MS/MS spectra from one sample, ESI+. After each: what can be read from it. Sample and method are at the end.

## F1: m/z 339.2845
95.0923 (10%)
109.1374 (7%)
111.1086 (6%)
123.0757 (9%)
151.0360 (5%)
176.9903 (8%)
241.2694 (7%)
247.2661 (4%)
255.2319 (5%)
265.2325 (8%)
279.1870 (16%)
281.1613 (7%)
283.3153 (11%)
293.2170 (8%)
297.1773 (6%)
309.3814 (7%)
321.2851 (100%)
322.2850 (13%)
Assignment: Tentative composition C19H40NaO3+. Another ion of the same compound would help confirm this. RT = 28.8 min

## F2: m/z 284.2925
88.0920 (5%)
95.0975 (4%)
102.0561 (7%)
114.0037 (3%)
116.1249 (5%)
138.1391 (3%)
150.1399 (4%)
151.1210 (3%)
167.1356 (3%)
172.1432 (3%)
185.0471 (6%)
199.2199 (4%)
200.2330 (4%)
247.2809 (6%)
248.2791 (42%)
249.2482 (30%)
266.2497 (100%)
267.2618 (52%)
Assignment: Tentative composition C18H38NO+. RT = 28.8 min

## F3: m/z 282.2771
95.0849 (8%) <C7H11+>
97.1006 (13%) <C7H13+>
100.0751 (6%) <C5H10NO+>
109.1007 (7%) <C8H13+>
111.0800 (5%) <C7H11O+>
111.1163 (9%) <C8H15+>
114.0909 (11%) <C6H12NO+>
121.1008 (7%) <C9H13+>
128.1066 (8%) <C7H14NO+>
135.1164 (11%) <C10H15+>
142.1223 (6%) <C8H16NO+>
149.1321 (10%) <C11H17+>
156.1379 (5%) <C9H18NO+>
163.1477 (7%)
177.1631 (5%)
247.2412 (36%) <C18H31+ (H2O + NH3 lost)>
265.2519 (32%) <C18H33O+ (NH3 lost)>
282.2780 (100%) <C18H36NO+ precursor>
Assignment: Tentatively the lipid FA 18:1 amide (C18H35NO, [M+H]+). Confidence 0.61. RT = 29.0 min

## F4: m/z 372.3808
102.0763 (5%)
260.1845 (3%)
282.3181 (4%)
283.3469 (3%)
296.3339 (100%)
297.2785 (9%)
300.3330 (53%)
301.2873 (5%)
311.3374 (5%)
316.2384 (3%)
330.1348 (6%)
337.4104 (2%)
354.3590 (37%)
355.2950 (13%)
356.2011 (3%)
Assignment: Composition C23H50NO2+; not identified further. This scan alone may not settle the call. RT = 29.0 min

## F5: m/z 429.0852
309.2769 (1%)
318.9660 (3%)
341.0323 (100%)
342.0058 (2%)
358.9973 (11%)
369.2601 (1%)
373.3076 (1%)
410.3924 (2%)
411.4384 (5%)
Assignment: Likely siloxane background ion. This scan alone may not settle the call. Confidence 0.93. RT = 29.1 min

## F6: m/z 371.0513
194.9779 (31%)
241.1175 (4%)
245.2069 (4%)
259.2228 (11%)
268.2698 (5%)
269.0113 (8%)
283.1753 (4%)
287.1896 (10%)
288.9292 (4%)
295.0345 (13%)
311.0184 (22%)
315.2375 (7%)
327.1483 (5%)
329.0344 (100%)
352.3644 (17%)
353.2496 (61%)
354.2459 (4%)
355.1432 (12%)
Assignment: Likely metal adduct ion. This scan alone may not settle the call. Confidence 0.76. RT = 29.2 min

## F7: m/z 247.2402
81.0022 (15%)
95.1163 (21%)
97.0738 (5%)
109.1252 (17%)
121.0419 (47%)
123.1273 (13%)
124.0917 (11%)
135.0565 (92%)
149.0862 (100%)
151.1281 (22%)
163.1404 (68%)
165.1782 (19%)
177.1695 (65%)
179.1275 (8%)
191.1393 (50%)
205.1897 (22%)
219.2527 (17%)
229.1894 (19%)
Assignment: Composition C18H31+; not identified further. This scan alone may not settle the call. Much of the strong signal is not assigned to this ion. RT = 29.2 min

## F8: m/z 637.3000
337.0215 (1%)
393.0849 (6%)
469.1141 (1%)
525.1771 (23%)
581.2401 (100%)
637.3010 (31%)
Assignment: Precursor loses C4H8 to 581.2401. Tentative formulas, best first: C33H49O10S+ (100% of fragment height). RT = 29.5 min

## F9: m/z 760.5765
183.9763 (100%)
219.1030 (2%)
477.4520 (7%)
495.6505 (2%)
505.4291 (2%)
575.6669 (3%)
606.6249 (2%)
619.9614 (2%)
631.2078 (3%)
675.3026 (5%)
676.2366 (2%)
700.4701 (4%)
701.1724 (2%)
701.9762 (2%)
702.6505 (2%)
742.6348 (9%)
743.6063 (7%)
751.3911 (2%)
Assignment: Tentative composition C42H83NO8P+. This scan alone may not settle the call. Confidence 0.84. RT = 29.6 min

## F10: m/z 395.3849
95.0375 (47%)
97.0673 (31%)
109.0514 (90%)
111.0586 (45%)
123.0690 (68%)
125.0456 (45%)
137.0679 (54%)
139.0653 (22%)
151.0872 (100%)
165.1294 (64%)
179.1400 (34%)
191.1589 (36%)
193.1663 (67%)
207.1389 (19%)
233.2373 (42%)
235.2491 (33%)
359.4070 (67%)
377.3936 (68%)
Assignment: Composition C26H51O2+; not identified further. This scan alone may not settle the call. Much of the strong signal is not assigned to this ion. RT = 29.7 min

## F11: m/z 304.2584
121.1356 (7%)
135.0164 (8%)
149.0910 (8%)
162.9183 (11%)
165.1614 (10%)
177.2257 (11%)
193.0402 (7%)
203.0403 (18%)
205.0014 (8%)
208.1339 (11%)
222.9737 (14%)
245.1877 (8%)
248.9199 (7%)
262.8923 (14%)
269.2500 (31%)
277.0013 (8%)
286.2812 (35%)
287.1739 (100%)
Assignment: Tentative composition C18H35NNaO+. Another ion of the same compound would help confirm this. Much of the strong signal is not assigned to this ion. RT = 29.7 min

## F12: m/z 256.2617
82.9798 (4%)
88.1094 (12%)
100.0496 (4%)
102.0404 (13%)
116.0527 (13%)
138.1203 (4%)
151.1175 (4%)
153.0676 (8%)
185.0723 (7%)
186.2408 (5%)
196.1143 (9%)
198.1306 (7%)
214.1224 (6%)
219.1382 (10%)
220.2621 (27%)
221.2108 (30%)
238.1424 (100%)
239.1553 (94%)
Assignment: Tentative composition C16H34NO+. Much of the strong signal is not assigned to this ion. RT = 29.8 min

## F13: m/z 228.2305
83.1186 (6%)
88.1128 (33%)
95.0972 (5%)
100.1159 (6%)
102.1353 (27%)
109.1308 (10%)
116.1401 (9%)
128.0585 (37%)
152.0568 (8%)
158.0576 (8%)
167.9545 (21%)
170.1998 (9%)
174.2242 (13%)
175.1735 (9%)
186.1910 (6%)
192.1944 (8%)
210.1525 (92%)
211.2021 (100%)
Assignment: Tentative composition C14H30NO+. Much of the strong signal is not assigned to this ion. RT = 29.9 min

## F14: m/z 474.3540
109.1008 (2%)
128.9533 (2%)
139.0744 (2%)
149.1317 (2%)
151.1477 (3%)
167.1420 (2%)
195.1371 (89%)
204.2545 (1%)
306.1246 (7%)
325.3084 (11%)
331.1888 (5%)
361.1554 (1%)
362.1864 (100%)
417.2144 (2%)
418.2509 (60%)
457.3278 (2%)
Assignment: Tentative composition C29H48NO4+. Much of the strong signal is not assigned to this ion. RT = 29.9 min

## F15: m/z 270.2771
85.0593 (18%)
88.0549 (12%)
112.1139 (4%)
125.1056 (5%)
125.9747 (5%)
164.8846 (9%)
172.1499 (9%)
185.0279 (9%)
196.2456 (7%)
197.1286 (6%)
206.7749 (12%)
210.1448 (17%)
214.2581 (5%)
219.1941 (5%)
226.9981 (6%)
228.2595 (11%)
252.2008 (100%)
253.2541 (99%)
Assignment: Tentative composition C17H36NO+. Much of the strong signal is not assigned to this ion. RT = 30.1 min

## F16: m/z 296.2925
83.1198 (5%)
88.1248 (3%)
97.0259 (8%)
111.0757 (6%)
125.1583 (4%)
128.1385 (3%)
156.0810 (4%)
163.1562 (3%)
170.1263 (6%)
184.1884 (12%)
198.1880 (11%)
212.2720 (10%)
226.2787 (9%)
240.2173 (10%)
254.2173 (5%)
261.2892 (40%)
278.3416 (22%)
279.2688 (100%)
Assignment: Composition C19H38NO+; not identified further. This scan alone may not settle the call. RT = 30.1 min

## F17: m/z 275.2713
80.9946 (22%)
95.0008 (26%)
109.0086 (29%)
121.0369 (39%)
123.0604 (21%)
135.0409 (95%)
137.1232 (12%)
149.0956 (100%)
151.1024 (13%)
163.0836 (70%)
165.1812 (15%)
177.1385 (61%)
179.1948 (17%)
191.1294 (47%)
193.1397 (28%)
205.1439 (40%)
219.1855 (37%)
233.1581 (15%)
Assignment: Composition C20H35+; not identified further. This scan alone may not settle the call. Much of the strong signal is not assigned to this ion. RT = 30.3 min

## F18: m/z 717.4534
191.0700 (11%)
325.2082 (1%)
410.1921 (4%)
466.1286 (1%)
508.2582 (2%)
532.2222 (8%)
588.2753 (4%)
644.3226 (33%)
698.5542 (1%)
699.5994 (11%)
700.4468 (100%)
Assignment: Tentative composition C42H61N4O6+. This scan alone may not settle the call. Much of the strong signal is not assigned to this ion. RT = 30.4 min

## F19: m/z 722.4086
191.1423 (2%) <C13H19O+>
213.1241 (16%) <C13H18NaO+>
532.2756 (45%) <C29H39N3NaO5+>
722.4102 (100%) <C42H57N3NaO6+ precursor>
Assignment: Tentatively Antioxidant TH-1790, Cc1cc(C(C)(C)C)c(O)c(C)c1Cn1c(=O)n(Cc2c(C)cc(C(C)(C)C)c(O)c2C)c(=O)n(Cc2c(C)cc(C(C)(C)C)c(O)c2C)c1=O (C42H57N3O6, [M+Na]+). Class: Benzene and substituted derivatives. Confidence 0.57. RT = 30.4 min.
Structure candidates for C42H57N3O6 [M+Na]+, most likely first: Antioxidant TH-1790, Cc1cc(C(C)(C)C)c(O)c(C)c1Cn1c(=O)n(Cc2c(C)cc(C(C)(C)C)c(O)c2C)c(=O)n(Cc2c(C)cc(C(C)(C)C)c(O)c2C)c1=O: 0.57; CCc1cc(Cn2c(=O)n(Cc3cc(CC)c(O)c(C(C)(C)C)c3)c(=O)n(Cc3cc(CC)c(O)c(C(C)(C)C)c3)c2=O)cc(C(C)(C)C)c1O: 0.04; CC(C)c1cc(Cn2c(=O)n(Cc3cc(C(C)C)c(O)c(C(C)C)c3)c(=O)n(Cc3cc(C(C)C)c(O)c(C(C)C)c3)c2=O)cc(C(C)C)c1O: 0.04; something else: 0.35

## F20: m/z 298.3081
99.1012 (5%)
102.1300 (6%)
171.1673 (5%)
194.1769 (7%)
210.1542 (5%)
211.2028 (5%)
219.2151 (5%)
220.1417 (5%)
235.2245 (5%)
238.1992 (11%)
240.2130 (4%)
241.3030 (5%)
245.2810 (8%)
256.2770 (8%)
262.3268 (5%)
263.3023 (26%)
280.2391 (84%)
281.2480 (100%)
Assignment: Tentative composition C19H40NO+. RT = 30.5 min

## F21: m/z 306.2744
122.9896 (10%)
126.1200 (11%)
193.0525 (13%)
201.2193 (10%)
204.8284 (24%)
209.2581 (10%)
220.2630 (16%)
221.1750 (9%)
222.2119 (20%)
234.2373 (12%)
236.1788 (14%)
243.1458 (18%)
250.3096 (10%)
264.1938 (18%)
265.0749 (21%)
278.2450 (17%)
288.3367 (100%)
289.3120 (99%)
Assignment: Tentative composition C18H37NNaO+. Another ion of the same compound would help confirm this. Much of the strong signal is not assigned to this ion. RT = 30.6 min

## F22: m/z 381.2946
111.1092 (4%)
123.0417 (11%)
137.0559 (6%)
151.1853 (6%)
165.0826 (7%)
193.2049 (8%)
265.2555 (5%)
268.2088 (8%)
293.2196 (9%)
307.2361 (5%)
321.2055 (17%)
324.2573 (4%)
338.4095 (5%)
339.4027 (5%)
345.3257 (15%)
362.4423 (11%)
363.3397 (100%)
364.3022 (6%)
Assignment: Tentative composition C21H42NaO4+. Another ion of the same compound would help confirm this. RT = 30.7 min

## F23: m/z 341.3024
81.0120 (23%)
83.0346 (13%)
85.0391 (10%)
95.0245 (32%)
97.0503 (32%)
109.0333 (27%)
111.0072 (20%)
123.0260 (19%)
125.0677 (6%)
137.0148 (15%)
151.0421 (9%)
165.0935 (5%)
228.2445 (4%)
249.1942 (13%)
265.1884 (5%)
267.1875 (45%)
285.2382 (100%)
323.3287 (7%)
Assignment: Tentative composition C21H41O3+. This scan alone may not settle the call. Much of the strong signal is not assigned to this ion. RT = 30.7 min

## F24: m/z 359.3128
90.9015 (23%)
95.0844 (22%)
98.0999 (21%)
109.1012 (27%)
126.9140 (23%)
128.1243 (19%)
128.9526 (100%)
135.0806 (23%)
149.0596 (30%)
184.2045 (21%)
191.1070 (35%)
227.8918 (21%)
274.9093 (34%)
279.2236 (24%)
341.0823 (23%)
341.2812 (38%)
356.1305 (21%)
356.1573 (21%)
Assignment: Tentative composition C21H43O4+. RT = 30.7 min

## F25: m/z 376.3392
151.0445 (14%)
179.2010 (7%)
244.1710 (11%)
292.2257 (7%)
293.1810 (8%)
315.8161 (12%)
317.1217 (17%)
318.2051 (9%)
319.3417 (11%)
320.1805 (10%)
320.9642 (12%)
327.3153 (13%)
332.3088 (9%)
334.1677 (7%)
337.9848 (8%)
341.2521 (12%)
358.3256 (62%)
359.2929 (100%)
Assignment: Tentative composition C21H46NO4+. This scan alone may not settle the call. RT = 30.8 min

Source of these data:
Species: Homo sapiens
MS platform: LTQ Orbitrap Velos
Material: Calu-3 2B4 cells
Treatment: MERS-CoV expressing RFP infection
Method: lipidomics, positive mode
Time: 18 hours
Title: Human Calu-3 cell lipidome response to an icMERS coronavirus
